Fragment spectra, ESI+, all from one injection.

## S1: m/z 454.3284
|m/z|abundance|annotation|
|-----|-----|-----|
|60.081|83|C3H10N+|
|86.097|386|C5H12N+|
|104.107|999|C5H14NO+|
|105.070|219|C8H9+|
|122.097|86|C8H12N+|
|125.000|185|C2H6O4P+|
|129.102|111||
|184.073|467|C5H15NO4P+|
|282.279|118|C18H36NO+|
|454.331|581|C22H49NO6P+ (precursor)|
Which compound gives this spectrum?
Probably LPC O-14:0, C22H48NO6P, as [M+H]+. RT 341 s.

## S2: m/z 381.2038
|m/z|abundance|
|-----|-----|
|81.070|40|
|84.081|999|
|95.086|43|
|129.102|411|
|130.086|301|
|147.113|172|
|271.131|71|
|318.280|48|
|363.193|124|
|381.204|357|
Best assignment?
Mass differences fit H2O to 363.193. Formula candidates: C20H25N6O2+ (score 0.68, explains 93%). If right, neutral C20H24N6O2, [M+H]+. Under C20H25N6O2+: assigned ions: 363.193 C20H23N6O+, 271.131 C13H15N6O+, 147.113 C6H15N2O2+, 130.086 C6H12NO2+, 129.102 C6H13N2O+, 95.086 C7H11+, 84.081 C5H10N+, 81.070 C6H9+. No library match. RT 330 s.

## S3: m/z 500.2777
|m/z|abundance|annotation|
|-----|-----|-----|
|67.055|61|C5H7+|
|81.070|54|C6H9+|
|86.097|66|C5H12N+|
|91.054|54|C7H7+|
|93.070|60|C7H9+|
|98.060|108|C5H8NO+|
|104.107|477|C5H14NO+|
|105.070|65|C8H9+|
|184.073|73|C5H15NO4P+|
|328.264|999|C22H34NO+|
Best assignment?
[M+H]+ of C25H42NO7P; a weak lead is CCC=CCC=CCC=CCC=CCC=CCCCC(=O)NCCOP(=O)(O)OCC(O)CO or something close to it. Class: Glycerophospholipids. RT 328 s.
Chance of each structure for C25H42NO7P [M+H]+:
  CCC=CCC=CCC=CCC=CCC=CCCCC(=O)NCCOP(=O)(O)OCC(O)CO 66%
  other 34%

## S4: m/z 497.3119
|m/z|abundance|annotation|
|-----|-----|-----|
|104.107|46|C5H14NO+|
|110.071|999|C5H8N3+|
|156.077|806|C6H10N3O2+|
|167.093|44|C7H11N4O+|
|195.088|73|C8H11N4O2+|
|213.098|121|C8H13N4O3+|
|394.285|45|C25H36N3O+|
|497.311|107|C28H41N4O4+ (precursor)|
Identity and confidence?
Best ion formula, uncertain: C28H41N4O4+. Class: Carboxylic acids and derivatives. RT 341 s.

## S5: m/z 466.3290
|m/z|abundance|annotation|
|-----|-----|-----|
|86.097|125|C5H12N+|
|104.107|999|C5H14NO+|
|125.000|63|C2H6O4P+|
|184.073|153|C5H15NO4P+|
|294.279|64|C19H36NO+|
|466.331|132|C23H49NO6P+ (precursor)|
Best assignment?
Tentatively the lipid LPC O-15:1 (C23H48NO6P, [M+H]+). RT 343 s.

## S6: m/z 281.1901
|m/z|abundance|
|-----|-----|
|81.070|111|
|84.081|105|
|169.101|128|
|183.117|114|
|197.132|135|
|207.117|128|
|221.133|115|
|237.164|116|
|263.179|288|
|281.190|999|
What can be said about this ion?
Mass differences fit H2O to 263.179. Fragments with one fitting formula: 169.101 C13H13+, 81.070 C6H9+. No formula scored well. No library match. RT 322 s.

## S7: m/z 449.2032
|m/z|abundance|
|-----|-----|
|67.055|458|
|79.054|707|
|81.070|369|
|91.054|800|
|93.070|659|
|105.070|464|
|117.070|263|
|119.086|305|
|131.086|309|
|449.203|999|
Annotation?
Fragments with one fitting formula: 131.086 C10H11+, 119.086 C9H11+, 117.070 C9H9+, 105.070 C8H9+, 93.070 C7H9+, 91.054 C7H7+, 81.070 C6H9+, 79.054 C6H7+, 67.055 C5H7+. Commonly read as 91.054 (benzyl or tropylium), though other structures fit. Formula candidates: C20H33O11+ (score 0.43, explains 97%). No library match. RT 330 s.

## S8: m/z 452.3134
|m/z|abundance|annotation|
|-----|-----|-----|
|86.097|138|C5H12N+|
|104.107|999|C5H14NO+|
|105.070|55|C8H9+|
|125.000|70|C2H6O4P+|
|184.073|150|C5H15NO4P+|
|280.264|195|C18H34NO+|
|452.316|135|C22H47NO6P+ (precursor)|
What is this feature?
C22H47NO6P+; most likely C22H46NO6P as [M+H]+. No structure assigned. Class: Glycerophospholipids. RT 330 s.

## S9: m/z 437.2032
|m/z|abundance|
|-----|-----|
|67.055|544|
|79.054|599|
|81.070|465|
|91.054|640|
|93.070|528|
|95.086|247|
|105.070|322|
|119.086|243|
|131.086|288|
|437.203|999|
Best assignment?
Fragments with one fitting formula: 131.086 C10H11+, 119.086 C9H11+, 105.070 C8H9+, 95.086 C7H11+, 93.070 C7H9+, 91.054 C7H7+, 81.070 C6H9+, 79.054 C6H7+, 67.055 C5H7+. Commonly read as 91.054 (benzyl or tropylium), though other structures fit. No formula scored well. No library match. RT 323 s.

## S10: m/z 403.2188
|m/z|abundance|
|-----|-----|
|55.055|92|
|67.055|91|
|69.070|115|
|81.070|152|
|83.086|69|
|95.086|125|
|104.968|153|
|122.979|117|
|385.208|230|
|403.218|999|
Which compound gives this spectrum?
Mass differences fit H2O to 385.208. Fragments with one fitting formula: 95.086 C7H11+, 83.086 C6H11+, 81.070 C6H9+, 69.070 C5H9+, 67.055 C5H7+, 55.055 C4H7+. No formula scored well. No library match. RT 334 s.

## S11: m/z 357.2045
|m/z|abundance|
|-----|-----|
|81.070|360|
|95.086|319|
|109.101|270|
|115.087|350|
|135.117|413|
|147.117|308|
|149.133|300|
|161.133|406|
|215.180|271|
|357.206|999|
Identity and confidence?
Fragments with one fitting formula: 161.133 C12H17+, 149.133 C11H17+, 147.117 C11H15+, 135.117 C10H15+, 115.087 C5H11N2O+, 109.101 C8H13+, 95.086 C7H11+, 81.070 C6H9+. No formula scored well. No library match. RT 344 s.

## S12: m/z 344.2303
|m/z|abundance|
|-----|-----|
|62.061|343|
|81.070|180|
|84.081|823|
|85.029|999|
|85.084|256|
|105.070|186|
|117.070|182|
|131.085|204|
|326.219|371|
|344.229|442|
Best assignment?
Mass differences fit H2O to 326.219. Fragments with one fitting formula: 131.085 C10H11+, 117.070 C9H9+, 105.070 C8H9+, 85.029 C4H5O2+, 84.081 C5H10N+, 81.070 C6H9+, 62.061 C2H8NO+. Commonly read as 84.081 (lysine or pipecolate immonium), though other structures fit. No formula scored well. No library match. RT 321 s.

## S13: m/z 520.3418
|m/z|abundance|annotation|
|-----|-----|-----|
|120.081|784|C8H10N+ phenylalanine immonium|
|166.086|999|C9H12NO2+ (piece *NC(Cc1ccccc1)C(=O)O)|
|199.148|95|C15H19+|
|209.132|232|C16H17+|
|213.164|130|C16H21+|
|227.143|159|C16H19O+|
|248.128|110|C14H18NO3+ (piece *C(C)CCC(=O)NC(Cc1ccccc1)C(=O)O)|
|319.242|322|C24H31+|
|337.253|532|C24H33O+|
|502.331|236|C33H44NO3+ (loss of H2O)|
What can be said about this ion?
Likely Phe-CA, CC(CCC(=O)NC(Cc1ccccc1)C(=O)O)C1CCC2C3C(O)CC4CC(O)CCC4(C)C3CC(O)C12C (C33H49NO6, [M+H-2H2O]+). Class: Steroids and steroid derivatives. RT 320 s.
Chance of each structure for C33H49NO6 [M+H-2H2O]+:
  Phe-CA, CC(CCC(=O)NC(Cc1ccccc1)C(=O)O)C1CCC2C3C(O)CC4CC(O)CCC4(C)C3CC(O)C12C 86%
  other 14%

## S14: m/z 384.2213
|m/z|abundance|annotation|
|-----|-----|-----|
|105.070|143|C8H9+|
|121.101|151|C9H13+|
|126.022|999|C2H8NO3S+|
|135.117|136|C10H15+|
|147.117|154|C11H15+|
|161.133|218|C12H17+|
|175.148|171|C13H19+|
|241.195|193|C18H25+|
|259.206|400|C18H27O+|
|384.216|399||
Which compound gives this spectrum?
Tentatively the lipid FA 18:4 amide of taurine (C20H33NO4S, [M+H]+). RT 327 s.

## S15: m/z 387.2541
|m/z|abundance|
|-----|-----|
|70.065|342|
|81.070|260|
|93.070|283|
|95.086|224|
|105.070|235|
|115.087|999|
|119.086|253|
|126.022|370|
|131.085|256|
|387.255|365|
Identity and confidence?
Fragments with one fitting formula: 131.085 C10H11+, 119.086 C9H11+, 115.087 C5H11N2O+, 105.070 C8H9+, 95.086 C7H11+, 93.070 C7H9+, 81.070 C6H9+, 70.065 C4H8N+. Commonly read as 70.065 (proline immonium), though other structures fit. No formula scored well. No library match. RT 337 s.

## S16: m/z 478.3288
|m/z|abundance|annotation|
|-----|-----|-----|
|60.081|45|C3H10N+|
|86.097|133|C5H12N+|
|104.107|999|C5H14NO+|
|125.000|65|C2H6O4P+|
|184.073|173|C5H15NO4P+|
|478.330|101|C24H49NO6P+ (precursor)|
What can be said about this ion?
Probably LPC O-16:2, C24H48NO6P, as [M+H]+. RT 339 s.

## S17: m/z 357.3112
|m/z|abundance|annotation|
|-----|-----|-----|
|84.081|999|C5H10N+|
|85.029|63|C4H5O2+|
|129.102|195|C6H13N2O+|
|130.086|190|C6H12NO2+|
|147.113|116|C6H15N2O2+|
|294.279|86|C19H36NO+ (loss of CH5NO2)|
|357.313|229|C20H41N2O3+ (precursor)|
Annotation?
C20H41N2O3+; most likely C20H40N2O3 as [M+H]+. No structure assigned. Class: Carboxylic acids and derivatives. RT 338 s.
Chance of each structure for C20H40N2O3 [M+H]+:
  N6-myristoyl lysine, CCCCCCCCCCCCCC(=O)NCCCCC(N)C(=O)O 13%
  Lys-C14:0, CCCCCCCCCCCCCC(=O)NC(CCCCN)C(=O)O 13%
  other 74%

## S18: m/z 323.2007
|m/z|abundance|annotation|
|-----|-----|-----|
|81.070|160|C6H9+|
|167.086|194|C13H11+|
|169.101|160|C13H13+|
|181.101|207|C14H13+|
|195.117|188|C15H15+|
|209.133|218|C16H17+|
|263.180|212|C20H23+ (loss of C2H4O2)|
|287.179|187|C22H23+ (loss of 2 H2O)|
|305.184|290||
|323.199|999|C22H27O2+ (precursor)|
Annotation?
Composition C22H27O2+; not identified further. RT 331 s.

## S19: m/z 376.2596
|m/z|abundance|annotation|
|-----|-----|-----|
|57.070|101|C4H9+ (piece *C(C)(C)C)|
|209.129|60|C11H17N2O2+|
|218.128|14|C12H16N3O+|
|219.113|12|C12H15N2O2+|
|275.175|31|C16H23N2O2+ (piece *c1cc(NC(=O)C(C)(C)C)cc(NC(=O)C(C)(C)C)c1)|
|292.202|54|C16H26N3O2+ (piece *Nc1cc(NC(=O)C(C)(C)C)cc(NC(=O)C(C)(C)C)c1)|
|293.186|75|C16H25N2O3+ (loss of C5H9N)|
|302.186|142|C17H24N3O2+ (loss of C4H10O)|
|358.249|16|C21H32N3O2+ (loss of H2O)|
|376.260|999|C21H34N3O3+ (precursor)|
Identity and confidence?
Likely CC(C)(C)C(=O)Nc1cc(NC(=O)C(C)(C)C)cc(NC(=O)C(C)(C)C)c1 (C21H33N3O3, [M+H]+). Class: Benzene and substituted derivatives. RT 322 s.
Chance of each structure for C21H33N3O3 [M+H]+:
  CC(C)(C)C(=O)Nc1cc(NC(=O)C(C)(C)C)cc(NC(=O)C(C)(C)C)c1 74%
  other 26%

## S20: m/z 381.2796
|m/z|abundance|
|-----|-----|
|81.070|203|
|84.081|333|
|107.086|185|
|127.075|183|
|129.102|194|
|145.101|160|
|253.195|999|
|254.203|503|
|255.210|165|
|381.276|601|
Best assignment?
Fragments with one fitting formula: 145.101 C11H13+, 129.102 C6H13N2O+, 127.075 C7H11O2+, 107.086 C8H11+, 84.081 C5H10N+, 81.070 C6H9+. Commonly read as 84.081 (lysine or pipecolate immonium), though other structures fit. No formula scored well. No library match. RT 327 s.

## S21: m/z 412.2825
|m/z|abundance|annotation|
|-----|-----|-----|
|81.070|144|C6H9+|
|126.022|606||
|128.018|999||
|135.117|134|C10H15+|
|159.117|134|C12H15+|
|187.149|145|C14H19+|
|201.164|154|C15H21+|
|267.211|222||
|285.221|448||
|287.228|167||
What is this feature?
Composition C19H43NO6P+; not identified further. Class: Glycerophospholipids. A better scan would help confirm this. RT 336 s.

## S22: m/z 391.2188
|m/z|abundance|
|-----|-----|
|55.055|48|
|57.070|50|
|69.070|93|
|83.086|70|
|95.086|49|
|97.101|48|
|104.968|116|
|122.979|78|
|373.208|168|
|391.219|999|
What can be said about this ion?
Mass differences fit H2O to 373.208. Fragments with one fitting formula: 97.101 C7H13+, 95.086 C7H11+, 83.086 C6H11+, 69.070 C5H9+, 57.070 C4H9+, 55.055 C4H7+. No formula scored well. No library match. RT 335 s.

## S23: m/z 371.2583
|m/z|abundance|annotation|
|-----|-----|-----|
|79.054|435|C6H7+|
|81.070|447|C6H9+|
|93.070|466|C7H9+|
|119.086|445|C9H11+|
|131.086|435|C10H11+|
|169.101|422|C13H13+|
|307.206|544|C22H27O+ (loss of C2H8O2)|
|325.216|599|C22H29O2+ (loss of C2H6O)|
|353.247|694|C24H33O2+ (loss of H2O)|
|371.258|999|C24H35O3+ (precursor)|
Annotation?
Tentatively the lipid FA 22:6;O2 ethyl ester (C24H36O4, [M+H-H2O]+). RT 329 s.

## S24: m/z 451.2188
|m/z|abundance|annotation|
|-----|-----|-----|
|67.055|405|C5H7+|
|79.054|457|C6H7+|
|81.070|356|C6H9+|
|91.054|464|C7H7+|
|93.070|405|C7H9+|
|95.086|234|C7H11+|
|105.070|221|C8H9+|
|119.086|190|C9H11+|
|131.086|233|C10H11+|
|451.219|999|C21H31N4O7+ (precursor)|
What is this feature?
Best ion formula, uncertain: C21H31N4O7+. This spectrum alone may not be enough to confirm it. RT 338 s.

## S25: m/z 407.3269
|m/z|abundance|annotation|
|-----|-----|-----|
|84.081|999|C5H10N+|
|129.102|574|C6H13N2O+|
|130.086|423|C6H12NO2+|
|147.113|230|C6H15N2O2+|
|407.327|363|C24H43N2O3+ (precursor)|
What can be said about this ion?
C24H43N2O3+; most likely C24H42N2O3 as [M+H]+. No structure assigned. RT 341 s.

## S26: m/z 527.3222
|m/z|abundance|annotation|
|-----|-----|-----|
|104.107|112|C5H14NO+|
|105.070|52|C8H9+|
|110.071|999|C5H8N3+|
|156.077|512|C6H10N3O2+|
|225.098|79|C9H13N4O3+|
|394.285|101|C25H36N3O+|
|422.279|62|C26H36N3O2+|
|527.319|53|C29H43N4O5+ (precursor)|
Which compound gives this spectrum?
C29H43N4O5+; most likely C29H42N4O5 as [M+H]+. No structure assigned. RT 337 s.

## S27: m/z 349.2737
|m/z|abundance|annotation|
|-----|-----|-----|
|62.060|65||
|69.070|65|C5H9+|
|81.070|90|C6H9+|
|95.086|72|C7H11+|
|109.065|71|C7H9O+|
|123.080|272|C8H11O+|
|179.143|920|C12H19O+|
|293.211|145|C18H29O3+ (loss of C4H8)|
|331.263|72|C22H35O2+ (loss of H2O)|
|349.274|999|C22H37O3+ (precursor)|
Which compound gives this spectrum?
[M+H]+ of C22H36O3; a weak lead is 12,15-Epoxy-13,14-dimethyleicosa-10,12,14-trienoic acid, CCCCCc1oc(C=CCCCCCCCCC(=O)O)c(C)c1C or something close to it. RT 336 s.
Chance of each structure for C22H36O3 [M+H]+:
  12,15-Epoxy-13,14-dimethyleicosa-10,12,14-trienoic acid, CCCCCc1oc(C=CCCCCCCCCC(=O)O)c(C)c1C 54%
  other 46%

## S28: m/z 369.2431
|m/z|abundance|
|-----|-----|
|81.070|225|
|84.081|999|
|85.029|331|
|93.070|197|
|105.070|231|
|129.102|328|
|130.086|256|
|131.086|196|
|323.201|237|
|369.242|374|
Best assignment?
Mass differences fit C2H6O to 323.201. Fragments with one fitting formula: 131.086 C10H11+, 130.086 C6H12NO2+, 129.102 C6H13N2O+, 105.070 C8H9+, 93.070 C7H9+, 85.029 C4H5O2+, 84.081 C5H10N+, 81.070 C6H9+. Commonly read as 84.081 (lysine or pipecolate immonium), though other structures fit. No formula scored well. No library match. RT 337 s.

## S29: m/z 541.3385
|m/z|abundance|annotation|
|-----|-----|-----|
|84.081|332|C5H10N+|
|85.084|56||
|110.071|999|C5H8N3+|
|129.102|481|C6H13N2O+|
|130.106|126||
|156.077|176|C6H10N3O2+|
|184.073|129|C9H12O4+•|
|394.285|171|C25H36N3O+|
|422.279|83|C26H36N3O2+|
|523.328|69|C30H43N4O4+ (loss of H2O)|
Annotation?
C30H45N4O5+; most likely C30H44N4O5 as [M+H]+. No structure assigned. RT 343 s.

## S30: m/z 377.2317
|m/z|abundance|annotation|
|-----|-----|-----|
|57.070|813|C4H9+|
|79.054|314|C6H7+|
|81.070|372|C6H9+|
|95.086|313|C7H11+|
|107.049|366|C7H7O+|
|209.129|311||
|293.211|319|C18H29O3+ (loss of C4H4O2)|
|294.189|507||
|303.189|999||
|377.226|672||
Identity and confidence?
Best ion formula, uncertain: C22H33O5+. RT 323 s.

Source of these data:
Source given for the study: environmental samples
Acquired on: Q Exactive
Run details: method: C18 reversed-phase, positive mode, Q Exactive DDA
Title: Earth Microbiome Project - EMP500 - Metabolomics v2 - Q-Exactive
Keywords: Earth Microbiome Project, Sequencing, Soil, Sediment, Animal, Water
